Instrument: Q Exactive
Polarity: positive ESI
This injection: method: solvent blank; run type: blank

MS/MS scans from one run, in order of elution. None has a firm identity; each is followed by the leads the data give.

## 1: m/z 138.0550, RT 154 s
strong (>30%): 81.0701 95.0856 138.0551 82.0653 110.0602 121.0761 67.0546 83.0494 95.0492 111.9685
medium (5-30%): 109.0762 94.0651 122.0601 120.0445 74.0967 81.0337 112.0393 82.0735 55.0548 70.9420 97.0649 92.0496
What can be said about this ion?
The ion is C7H8NO2+.

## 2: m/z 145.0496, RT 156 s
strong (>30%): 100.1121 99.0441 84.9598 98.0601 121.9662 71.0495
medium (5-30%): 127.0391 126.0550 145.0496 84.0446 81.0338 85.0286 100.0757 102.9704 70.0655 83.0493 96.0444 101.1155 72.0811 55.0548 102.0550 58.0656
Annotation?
Losses from the precursor: H2O to 127.0391, CH2O2 to 99.0441, CH2O2 + H2O to 81.0338, C2H2O3 to 71.0495. Low-mass fragments fit 127.0391 C6H7O3+, 99.0441 C5H7O2+, 96.0444 C5H6NO+, 85.0286 C4H5O2+, 84.0446 C4H6NO+, 83.0493 C5H7O+, 81.0338 C5H5O+, 71.0495 C4H7O+. Possible markers: 84.0446 (glutamate or glutamine fragment). No formula scored well. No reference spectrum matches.

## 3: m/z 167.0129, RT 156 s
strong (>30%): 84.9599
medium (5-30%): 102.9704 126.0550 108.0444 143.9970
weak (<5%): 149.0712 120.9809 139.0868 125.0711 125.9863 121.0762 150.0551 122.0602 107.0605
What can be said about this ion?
Probably not a sample metabolite as such: calcium adduct ion, CaC5H7N2O2+. (p = 0.65)

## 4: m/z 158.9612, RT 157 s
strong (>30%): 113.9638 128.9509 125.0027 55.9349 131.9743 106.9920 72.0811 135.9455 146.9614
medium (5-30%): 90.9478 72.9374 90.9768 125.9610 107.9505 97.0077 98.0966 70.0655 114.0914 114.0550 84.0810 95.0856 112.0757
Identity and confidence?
Likely inorganic or metal-containing ion. (p = 0.80)

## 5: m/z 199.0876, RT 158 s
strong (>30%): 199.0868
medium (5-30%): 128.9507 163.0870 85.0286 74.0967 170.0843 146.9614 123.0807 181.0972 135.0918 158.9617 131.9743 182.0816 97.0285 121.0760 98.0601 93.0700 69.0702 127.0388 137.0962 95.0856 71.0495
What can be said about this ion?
Low-mass fragments fit 137.0962 C9H13O+, 135.0918 C8H11N2+, 123.0807 C8H11O+, 121.0760 C7H9N2+, 95.0856 C7H11+, 93.0700 C7H9+, 71.0495 C4H7O+, 69.0702 C5H9+. No formula scored well. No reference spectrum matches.

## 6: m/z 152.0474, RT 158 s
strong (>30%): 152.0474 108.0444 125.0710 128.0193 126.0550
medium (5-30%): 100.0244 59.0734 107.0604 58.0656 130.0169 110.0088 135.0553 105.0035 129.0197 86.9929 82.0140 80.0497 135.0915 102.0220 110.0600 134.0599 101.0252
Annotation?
Best ion formula, uncertain: C6H11KNO+. This ion alone may not settle the call. Some main peaks are unassigned, so the spectrum may be mixed.

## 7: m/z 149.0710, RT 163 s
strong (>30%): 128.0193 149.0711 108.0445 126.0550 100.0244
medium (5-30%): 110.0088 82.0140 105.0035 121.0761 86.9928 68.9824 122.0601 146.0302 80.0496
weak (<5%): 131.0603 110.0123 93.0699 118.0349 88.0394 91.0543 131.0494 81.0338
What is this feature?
Best ion formula, uncertain: C8H9N2O+. This scan alone may not settle the call. Some main peaks are unassigned, so the spectrum may be mixed.

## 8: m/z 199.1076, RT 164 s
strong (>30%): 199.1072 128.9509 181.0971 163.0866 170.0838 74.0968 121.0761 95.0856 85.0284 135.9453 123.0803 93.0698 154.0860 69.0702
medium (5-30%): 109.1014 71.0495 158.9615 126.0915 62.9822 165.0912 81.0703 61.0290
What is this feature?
Best ion formula, uncertain: C9H15N2O3+. This scan alone may not settle the call. (p = 0.80).
Peak assignments: 61.0290 C2H5O2+; 69.0702 C5H9+; 71.0495 C4H7O+; 74.0968 C4H12N+; 81.0703 C6H9+; 85.0284 C4H5O2+; 93.0698 C7H9+; 95.0856 C7H11+; 109.1014 C8H13+ loss of CH2N2O3; 121.0761 C7H9N2+ loss of C2H6O3; 123.0803 C8H11O+ loss of CH4N2O2; 126.0915 C7H12NO+ loss of C2H3NO2; 154.0860 C8H12NO2+ loss of CH3NO; 163.0866 C9H11N2O+ loss of 2 H2O; 181.0971 C9H13N2O2+ loss of H2O; 199.1072 C9H15N2O3+ precursor

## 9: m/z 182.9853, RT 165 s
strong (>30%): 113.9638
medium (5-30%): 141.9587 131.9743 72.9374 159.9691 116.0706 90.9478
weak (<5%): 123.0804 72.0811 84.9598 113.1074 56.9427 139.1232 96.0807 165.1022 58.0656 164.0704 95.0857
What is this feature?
Likely inorganic or metal-containing ion. (p = 0.80)

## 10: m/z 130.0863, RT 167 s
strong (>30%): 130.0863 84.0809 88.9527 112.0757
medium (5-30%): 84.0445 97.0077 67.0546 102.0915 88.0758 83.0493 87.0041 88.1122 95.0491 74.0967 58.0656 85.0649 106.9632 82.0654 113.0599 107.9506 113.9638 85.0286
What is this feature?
C6H12NO2+; most likely C6H11NO2 as [M+H]+. No structure assigned. (p = 0.82).
Peak assignments: 58.0656 C3H8N+ loss of C3H4O2; 67.0546 C5H7+ loss of CH5NO2; 74.0967 C4H12N+ loss of C2O2; 82.0654 C5H8N+ loss of CH4O2; 83.0493 C5H7O+ loss of CH5NO; 84.0445 C4H6NO+ loss of C2H6O; 84.0809 C5H10N+ loss of CH2O2; 85.0286 C4H5O2+ loss of C2H7N; 85.0649 C5H9O+ loss of CH3NO; 88.0758 C4H10NO+ loss of C2H2O; 95.0491 C6H7O+ loss of H2O + NH3; 102.0915 C5H12NO+ loss of CO; 112.0757 C6H10NO+ loss of H2O; 113.0599 C6H9O2+ loss of NH3; 130.0863 C6H12NO2+ precursor

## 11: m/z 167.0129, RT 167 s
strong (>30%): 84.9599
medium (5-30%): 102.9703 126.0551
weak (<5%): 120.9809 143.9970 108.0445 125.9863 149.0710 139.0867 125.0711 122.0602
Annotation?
Probably not a sample metabolite as such: calcium adduct ion, CaC5H7N2O2+. (p = 0.65)

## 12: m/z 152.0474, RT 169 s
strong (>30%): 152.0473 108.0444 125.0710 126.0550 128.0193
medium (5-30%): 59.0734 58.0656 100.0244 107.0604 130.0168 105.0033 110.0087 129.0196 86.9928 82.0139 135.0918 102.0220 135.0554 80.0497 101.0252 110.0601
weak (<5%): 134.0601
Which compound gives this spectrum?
Best ion formula, uncertain: C6H11KNO+. This ion alone may not settle the call. Some main peaks are unassigned, so the spectrum may be mixed.

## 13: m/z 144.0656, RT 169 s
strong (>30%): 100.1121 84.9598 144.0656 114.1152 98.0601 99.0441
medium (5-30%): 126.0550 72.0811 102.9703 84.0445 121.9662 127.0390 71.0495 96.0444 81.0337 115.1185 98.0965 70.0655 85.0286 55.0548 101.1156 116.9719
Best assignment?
The ion is C6H10NO3+. Some main peaks are unassigned, so the spectrum may be mixed.

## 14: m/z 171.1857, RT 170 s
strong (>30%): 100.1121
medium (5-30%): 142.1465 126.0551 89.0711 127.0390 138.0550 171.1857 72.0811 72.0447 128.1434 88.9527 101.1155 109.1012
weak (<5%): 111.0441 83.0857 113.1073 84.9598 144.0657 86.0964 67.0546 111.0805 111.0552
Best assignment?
C10H23N2+; most likely C10H22N2 as [M+H]+. No structure assigned. (p = 0.89).
Peak assignments: 72.0811 C4H10N+ loss of C6H13N; 83.0857 C6H11+ loss of C4H12N2; 86.0964 C5H12N+ loss of C5H11N; 100.1121 C6H14N+ loss of C4H9N; 113.1073 C6H13N2+ loss of C4H10; 128.1434 C8H18N+ loss of C2H5N; 171.1857 C10H23N2+ precursor

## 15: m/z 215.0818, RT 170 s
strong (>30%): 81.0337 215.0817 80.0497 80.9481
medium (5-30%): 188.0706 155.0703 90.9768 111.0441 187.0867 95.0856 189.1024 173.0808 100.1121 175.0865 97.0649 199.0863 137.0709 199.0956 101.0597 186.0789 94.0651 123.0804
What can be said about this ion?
The ion is C12H11N2O2+. This scan alone may not settle the call. (p = 0.96).
Peak assignments: 80.0497 C5H6N+; 81.0337 C5H5O+; 94.0651 C6H8N+; 111.0441 C6H7O2+; 187.0867 C11H11N2O+ loss of CO; 188.0706 C11H10NO2+ loss of HCN; 215.0817 C12H11N2O2+ precursor

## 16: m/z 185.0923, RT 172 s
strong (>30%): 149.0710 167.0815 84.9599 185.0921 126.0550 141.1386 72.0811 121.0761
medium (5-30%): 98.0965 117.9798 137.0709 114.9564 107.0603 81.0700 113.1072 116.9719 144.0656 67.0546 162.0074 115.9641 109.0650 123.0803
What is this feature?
C8H13N2O3+; most likely C8H12N2O3 as [M+H]+. No structure assigned. (p = 0.76).
Peak assignments: 67.0546 C5H7+; 72.0811 C4H10N+; 81.0700 C6H9+; 98.0965 C6H12N+ loss of C2HNO3; 107.0603 C6H7N2+ loss of C2H6O3; 109.0650 C7H9O+ loss of CH4N2O2; 113.1072 C6H13N2+ loss of C2O3; 121.0761 C7H9N2+ loss of CH2O2 + H2O; 126.0550 C6H8NO2+ loss of C2H5NO; 137.0709 C7H9N2O+ loss of CH4O2; 144.0656 C6H10NO3+ loss of C2H3N; 149.0710 C8H9N2O+ loss of 2 H2O; 167.0815 C8H11N2O2+ loss of H2O; 185.0921 C8H13N2O3+ precursor
Chance of each structure for C8H12N2O3 [M+H]+: 4-pyrazin-2-ylbutane-1,2,3-triol, OCC(O)C(O)Cc1cnccn1 0.17; 3-[3-(hydroxymethyl)pyrazin-2-yl]propane-1,2-diol, OCc1nccnc1CC(O)CO 0.03; [5,6-bis(hydroxymethyl)-3-methylpyrazin-2-yl]methanol, Cc1nc(CO)c(CO)nc1CO 0.03; not listed 0.77

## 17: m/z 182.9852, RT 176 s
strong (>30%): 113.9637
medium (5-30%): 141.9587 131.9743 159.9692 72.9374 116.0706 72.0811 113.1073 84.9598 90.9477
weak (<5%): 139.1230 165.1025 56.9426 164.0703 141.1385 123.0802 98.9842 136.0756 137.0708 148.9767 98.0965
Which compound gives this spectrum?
Likely inorganic or metal-containing ion. (p = 0.80)

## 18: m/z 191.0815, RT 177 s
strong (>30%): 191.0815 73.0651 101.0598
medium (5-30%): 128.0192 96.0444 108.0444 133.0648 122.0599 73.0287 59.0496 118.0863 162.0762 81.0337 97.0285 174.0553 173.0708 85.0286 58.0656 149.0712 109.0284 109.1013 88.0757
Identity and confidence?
The ion is C10H11N2O2+. (p = 0.93).
Peak assignments: 59.0496 C3H7O+; 73.0287 C3H5O2+; 81.0337 C5H5O+; 85.0286 C4H5O2+; 96.0444 C5H6NO+ loss of C5H5NO; 97.0285 C5H5O2+ loss of C5H6N2; 108.0444 C6H6NO+ loss of C4H5NO; 109.0284 C6H5O2+ loss of C4H6N2; 122.0599 C7H8NO+ loss of C3H3NO; 133.0648 C9H9O+ loss of CH2N2O; 149.0712 C8H9N2O+ loss of C2H2O; 173.0708 C10H9N2O+ loss of H2O; 174.0553 C10H8NO2+ loss of NH3; 191.0815 C10H11N2O2+ precursor

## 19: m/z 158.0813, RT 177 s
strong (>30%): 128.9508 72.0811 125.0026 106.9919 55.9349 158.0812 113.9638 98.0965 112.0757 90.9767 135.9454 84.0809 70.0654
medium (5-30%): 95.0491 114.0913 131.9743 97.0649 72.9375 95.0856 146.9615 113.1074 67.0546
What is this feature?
C7H12NO3+; most likely C7H11NO3 as [M+H]+. No structure assigned. Some main peaks are unassigned, so the spectrum may be mixed.

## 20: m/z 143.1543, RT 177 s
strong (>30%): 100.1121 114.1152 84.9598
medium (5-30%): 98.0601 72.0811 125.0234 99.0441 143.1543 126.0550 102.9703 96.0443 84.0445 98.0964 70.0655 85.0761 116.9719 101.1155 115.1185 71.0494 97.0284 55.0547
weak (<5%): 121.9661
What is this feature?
C8H19N2+; most likely C8H18N2 as [M+H]+. No structure assigned. (p = 0.81).
Peak assignments: 55.0547 C4H7+ loss of C4H12N2; 70.0655 C4H8N+ loss of C4H11N; 72.0811 C4H10N+ loss of C4H9N; 85.0761 C4H9N2+ loss of C4H10; 98.0964 C6H12N+ loss of C2H7N; 100.1121 C6H14N+ loss of C2H5N; 143.1543 C8H19N2+ precursor

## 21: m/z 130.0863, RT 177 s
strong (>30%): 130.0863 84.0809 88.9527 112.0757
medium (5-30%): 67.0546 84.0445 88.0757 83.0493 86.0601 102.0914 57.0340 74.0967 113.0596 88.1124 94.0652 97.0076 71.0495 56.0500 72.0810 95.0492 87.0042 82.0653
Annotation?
C6H12NO2+; most likely C6H11NO2 as [M+H]+. No structure assigned. (p = 0.81).
Peak assignments: 56.0500 C3H6N+ loss of C3H6O2; 57.0340 C3H5O+ loss of C3H7NO; 67.0546 C5H7+ loss of CH5NO2; 71.0495 C4H7O+ loss of C2H5NO; 72.0810 C4H10N+ loss of C2H2O2; 74.0967 C4H12N+ loss of C2O2; 82.0653 C5H8N+ loss of CH4O2; 83.0493 C5H7O+ loss of CH5NO; 84.0445 C4H6NO+ loss of C2H6O; 84.0809 C5H10N+ loss of CH2O2; 86.0601 C4H8NO+ loss of C2H4O; 88.0757 C4H10NO+ loss of C2H2O; 94.0652 C6H8N+ loss of 2 H2O; 95.0492 C6H7O+ loss of H2O + NH3; 102.0914 C5H12NO+ loss of CO; 112.0757 C6H10NO+ loss of H2O; 113.0596 C6H9O2+ loss of NH3; 130.0863 C6H12NO2+ precursor

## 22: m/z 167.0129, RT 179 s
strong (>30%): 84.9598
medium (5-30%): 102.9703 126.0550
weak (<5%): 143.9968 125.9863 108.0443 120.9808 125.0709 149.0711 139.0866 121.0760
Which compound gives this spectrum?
Probably not a sample metabolite as such: calcium adduct ion, CaC5H7N2O2+. (p = 0.65)
